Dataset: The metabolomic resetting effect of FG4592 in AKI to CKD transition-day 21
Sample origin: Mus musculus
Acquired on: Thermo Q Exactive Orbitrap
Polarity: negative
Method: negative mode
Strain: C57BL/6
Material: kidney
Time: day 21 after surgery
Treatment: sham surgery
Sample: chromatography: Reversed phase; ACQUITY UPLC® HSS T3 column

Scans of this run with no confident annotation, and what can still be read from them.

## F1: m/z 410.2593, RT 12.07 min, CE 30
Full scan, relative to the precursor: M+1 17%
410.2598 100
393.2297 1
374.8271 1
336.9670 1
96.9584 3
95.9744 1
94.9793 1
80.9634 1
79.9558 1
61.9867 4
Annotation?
Precursor loses NH3 to 393.2297. Candidate ion formulas, none certain: C19H40NO6S- (score 0.26, explains 71%).

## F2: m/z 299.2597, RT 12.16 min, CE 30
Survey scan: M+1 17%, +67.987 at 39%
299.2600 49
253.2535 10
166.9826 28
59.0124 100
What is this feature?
Candidate ion formulas, none certain: C18H35O3- (score 0.72, explains 53%). Assuming C18H35O3-: fragment formulas: 253.2535 C17H33O-, 59.0124 C2H3O2-.

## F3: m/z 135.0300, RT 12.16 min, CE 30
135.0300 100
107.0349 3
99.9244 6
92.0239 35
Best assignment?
Ion formula C5H3N4O-; adduct and structure open. A better scan would help confirm this. Confidence 0.90. The spectrum may be mixed.
Annotated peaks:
92.0239 = C4H2N3- loss of HNCO
107.0349 = C4H3N4- loss of CO
135.0300 = precursor

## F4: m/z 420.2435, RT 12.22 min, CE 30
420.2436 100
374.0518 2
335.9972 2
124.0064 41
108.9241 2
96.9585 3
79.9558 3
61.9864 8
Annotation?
Tentative composition C20H35N3NaO5-. This ion alone may not settle the call.

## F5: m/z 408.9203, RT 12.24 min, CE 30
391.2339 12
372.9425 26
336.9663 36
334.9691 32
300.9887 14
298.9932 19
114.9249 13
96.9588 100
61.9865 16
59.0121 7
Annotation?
Reads as inorganic or metal-containing ion. Confidence 0.65. The spectrum may be mixed.

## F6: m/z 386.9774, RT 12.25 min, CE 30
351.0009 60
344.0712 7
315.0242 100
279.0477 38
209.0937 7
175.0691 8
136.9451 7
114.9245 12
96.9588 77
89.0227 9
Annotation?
Precursor loses HCl to 351.0009. Low-mass fragments fit 89.0227 C3H5O3-.

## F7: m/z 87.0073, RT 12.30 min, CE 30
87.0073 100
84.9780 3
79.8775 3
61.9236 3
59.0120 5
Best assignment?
Reads as inorganic or metal-containing ion. Confidence 0.65.

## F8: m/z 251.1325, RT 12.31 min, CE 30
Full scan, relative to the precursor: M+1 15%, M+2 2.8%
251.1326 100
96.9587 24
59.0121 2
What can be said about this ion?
Low-mass fragments fit 59.0121 C2H3O2-. Candidate ion formulas, none certain: C11H23O4S- (score 0.47, explains 76%).

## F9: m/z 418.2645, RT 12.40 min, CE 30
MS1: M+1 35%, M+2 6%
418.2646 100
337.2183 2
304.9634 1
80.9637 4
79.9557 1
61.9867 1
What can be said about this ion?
Candidate ion formulas, none certain: C21H40NO5S- (score 0.20, explains 87%).

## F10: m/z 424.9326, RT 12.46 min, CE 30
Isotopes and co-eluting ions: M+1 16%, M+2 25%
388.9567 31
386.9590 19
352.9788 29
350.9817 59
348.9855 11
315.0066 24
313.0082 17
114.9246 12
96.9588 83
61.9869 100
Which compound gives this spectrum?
Reads as inorganic or metal-containing ion. Confidence 0.65.

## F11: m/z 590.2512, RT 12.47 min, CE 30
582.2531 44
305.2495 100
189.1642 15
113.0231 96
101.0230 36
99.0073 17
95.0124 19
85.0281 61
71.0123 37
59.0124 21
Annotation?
Low-mass fragments fit 113.0231 C5H5O3-, 71.0123 C3H3O2-, 59.0124 C2H3O2-. Often a marker: 113.0231 (hexuronic acid or hexose fragment); isomers are possible. The spectrum may be mixed.

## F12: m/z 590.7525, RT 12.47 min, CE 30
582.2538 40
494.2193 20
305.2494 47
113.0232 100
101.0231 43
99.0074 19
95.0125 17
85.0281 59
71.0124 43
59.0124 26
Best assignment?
Low-mass fragments fit 113.0232 C5H5O3-, 71.0124 C3H3O2-, 59.0124 C2H3O2-. Often a marker: 113.0232 (hexuronic acid or hexose fragment); isomers are possible. The spectrum may be mixed.

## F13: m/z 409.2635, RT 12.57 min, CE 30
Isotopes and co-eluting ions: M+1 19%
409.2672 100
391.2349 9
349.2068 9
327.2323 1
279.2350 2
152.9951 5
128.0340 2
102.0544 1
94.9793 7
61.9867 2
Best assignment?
Low-mass fragments fit 128.0340 C5H6NO3-, 102.0544 C4H8NO2-.

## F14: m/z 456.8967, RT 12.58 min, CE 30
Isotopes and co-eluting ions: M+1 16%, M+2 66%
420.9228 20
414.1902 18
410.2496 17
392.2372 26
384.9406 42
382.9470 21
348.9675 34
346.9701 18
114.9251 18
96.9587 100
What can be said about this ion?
Reads as inorganic or metal-containing ion. Confidence 0.65.

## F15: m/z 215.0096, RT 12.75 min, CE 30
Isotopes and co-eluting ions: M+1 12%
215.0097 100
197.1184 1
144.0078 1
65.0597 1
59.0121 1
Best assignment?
Reads as inorganic or metal-containing ion. A better scan would help confirm this. Confidence 0.78.

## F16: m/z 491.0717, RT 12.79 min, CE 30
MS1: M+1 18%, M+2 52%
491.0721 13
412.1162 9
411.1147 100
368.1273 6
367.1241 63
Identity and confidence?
Precursor loses SO3 to 411.1147. Candidate ion formulas, none certain: C17H21ClN4O9P- (score 0.38, explains 81%).

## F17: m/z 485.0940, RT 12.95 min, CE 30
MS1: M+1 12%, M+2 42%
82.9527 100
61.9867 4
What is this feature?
Candidate ion formulas, none certain: C20H22ClN2O10- (score 0.19, explains 87%).

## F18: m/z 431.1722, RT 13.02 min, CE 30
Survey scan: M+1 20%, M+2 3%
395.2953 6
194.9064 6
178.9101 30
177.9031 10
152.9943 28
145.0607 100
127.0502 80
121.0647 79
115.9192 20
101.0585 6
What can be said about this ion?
Candidate ion formulas, none certain: C22H28N2O5P- (score 0.09, explains 69%).

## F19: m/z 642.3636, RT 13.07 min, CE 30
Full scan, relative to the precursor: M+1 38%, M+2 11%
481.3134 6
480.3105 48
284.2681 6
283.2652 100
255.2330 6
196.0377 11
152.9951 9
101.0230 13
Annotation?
Likely formula C29H58NO12P ([M-H]-, ion C29H57NO12P-).

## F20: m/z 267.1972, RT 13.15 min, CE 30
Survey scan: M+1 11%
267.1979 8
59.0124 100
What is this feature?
Low-mass fragments fit 59.0124 C2H3O2-. Candidate ion formulas, none certain: C16H27O3- (score 0.56, explains 77%). The first would be C16H28O3 as [M-H]-.

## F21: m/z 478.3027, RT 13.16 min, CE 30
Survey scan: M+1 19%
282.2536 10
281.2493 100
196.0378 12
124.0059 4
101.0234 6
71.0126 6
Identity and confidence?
Low-mass fragments fit 101.0234 C4H5O3-, 71.0126 C3H3O2-.

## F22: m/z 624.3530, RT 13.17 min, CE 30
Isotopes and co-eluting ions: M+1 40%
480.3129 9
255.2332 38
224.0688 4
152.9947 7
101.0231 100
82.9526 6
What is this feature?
Tentatively the lipid PC 20:1;O (C28H54NO9P, [M+HCOO]-). Confidence 0.58.
Annotated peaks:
101.0231 = C4H5O3-
152.9947 = C3H6O5P-

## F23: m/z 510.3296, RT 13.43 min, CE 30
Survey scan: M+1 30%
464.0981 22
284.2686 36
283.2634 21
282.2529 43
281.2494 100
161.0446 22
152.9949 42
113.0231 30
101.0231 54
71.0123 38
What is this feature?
Low-mass fragments fit 71.0123 C3H3O2-.

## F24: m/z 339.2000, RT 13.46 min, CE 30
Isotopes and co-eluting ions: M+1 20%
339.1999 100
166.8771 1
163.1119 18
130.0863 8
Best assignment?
Likely formula C19H32O3S ([M-H]-, ion C19H31O3S-). Class: Benzene and substituted derivatives. A better scan would help confirm this. Confidence 0.78.
Annotated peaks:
163.1119 = C11H15O-
339.1999 = precursor
Candidates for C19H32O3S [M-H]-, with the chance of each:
4-tridecylbenzenesulfonic acid, CCCCCCCCCCCCCc1ccc(S(=O)(=O)O)cc1 4%
4-tridecan-3-ylbenzenesulfonic acid, CCCCCCCCCCC(CC)c1ccc(S(=O)(=O)O)cc1 3%
2-tridecylbenzenesulfonic acid, CCCCCCCCCCCCCc1ccccc1S(=O)(=O)O 3%
something else 90%

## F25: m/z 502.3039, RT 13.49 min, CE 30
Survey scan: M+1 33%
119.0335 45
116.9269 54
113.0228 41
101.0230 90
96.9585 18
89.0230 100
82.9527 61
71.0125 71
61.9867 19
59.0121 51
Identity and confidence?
Low-mass fragments fit 89.0230 C3H5O3-, 71.0125 C3H3O2-, 59.0121 C2H3O2-. Often a marker: 89.0230 (lactate); isomers are possible.

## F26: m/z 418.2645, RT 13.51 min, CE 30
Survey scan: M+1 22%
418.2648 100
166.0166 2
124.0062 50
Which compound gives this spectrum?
Candidate ion formulas, none certain: C21H40NO5S- (score 0.14, explains 72%).

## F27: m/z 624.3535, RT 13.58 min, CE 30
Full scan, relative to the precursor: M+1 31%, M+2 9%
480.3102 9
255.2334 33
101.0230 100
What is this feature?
Tentatively the lipid PC 20:1;O (C28H54NO9P, [M+HCOO]-). Confidence 0.59.
Annotated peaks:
101.0230 = C4H5O3-

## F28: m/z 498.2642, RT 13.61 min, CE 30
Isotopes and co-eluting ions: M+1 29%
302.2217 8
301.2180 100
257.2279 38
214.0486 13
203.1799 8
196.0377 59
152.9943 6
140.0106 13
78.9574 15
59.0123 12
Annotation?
Ion formula C25H41NO7P-; adduct and structure open.

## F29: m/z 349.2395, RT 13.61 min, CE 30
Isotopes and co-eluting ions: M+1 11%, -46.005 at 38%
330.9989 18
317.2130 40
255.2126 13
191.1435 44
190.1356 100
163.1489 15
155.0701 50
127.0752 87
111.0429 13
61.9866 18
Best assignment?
Precursor loses CH4O to 317.2130. Candidate ion formulas, none certain: C18H37O4S- (score 0.67, explains 80%); C21H33O4- (score 0.22, explains 67%). Assuming C18H37O4S-: fragments: 317.2130 C17H33O3S-, 255.2126 C16H31S-, 191.1435 C13H19O-, 163.1489 C12H19-, 155.0701 C8H11O3-, 127.0752 C7H11O2-, 111.0429 C6H7O2-.

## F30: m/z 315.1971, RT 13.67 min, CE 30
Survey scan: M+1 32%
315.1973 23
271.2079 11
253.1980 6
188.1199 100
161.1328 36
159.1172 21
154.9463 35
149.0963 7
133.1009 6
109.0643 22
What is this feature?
Tentatively 15-deoxy-PGJ2, CCCCCC=CC=C1C(=O)C=CC1CC=CCCCC(=O)O (C20H28O3, [M-H]-). Confidence 0.67.
Annotated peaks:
109.0643 = C7H9O-
133.1009 = C10H13-
149.0963 = C10H13O-
159.1172 = C12H15-
161.1328 = C12H17-
315.1973 = precursor
Candidates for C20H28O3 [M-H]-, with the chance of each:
15-deoxy-PGJ2, CCCCCC=CC=C1C(=O)C=CC1CC=CCCCC(=O)O 67%
something else 33%
